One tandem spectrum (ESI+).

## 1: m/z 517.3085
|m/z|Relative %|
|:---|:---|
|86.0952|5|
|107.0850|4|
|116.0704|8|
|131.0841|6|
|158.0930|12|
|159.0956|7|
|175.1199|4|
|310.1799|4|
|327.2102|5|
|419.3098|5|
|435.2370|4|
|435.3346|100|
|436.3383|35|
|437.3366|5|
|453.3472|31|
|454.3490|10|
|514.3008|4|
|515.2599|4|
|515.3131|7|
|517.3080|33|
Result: Ion formula probably C27H46N2NaO4S+. This scan alone may not settle the call. Retention time: 293 s.
Fragment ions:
517.3080: C27H46N2NaO4S+ (precursor)
453.3472: C27H46N2NaO2+
435.3346: C27H44N2NaO+
175.1199: C9H16N2Na+
159.0956: C7H15N2S+
158.0930: C9H13NNa+
116.0704: C5H10NO2+
107.0850: C8H11+

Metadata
Species: Mus musculus
Mass spectrometer: maXis
Study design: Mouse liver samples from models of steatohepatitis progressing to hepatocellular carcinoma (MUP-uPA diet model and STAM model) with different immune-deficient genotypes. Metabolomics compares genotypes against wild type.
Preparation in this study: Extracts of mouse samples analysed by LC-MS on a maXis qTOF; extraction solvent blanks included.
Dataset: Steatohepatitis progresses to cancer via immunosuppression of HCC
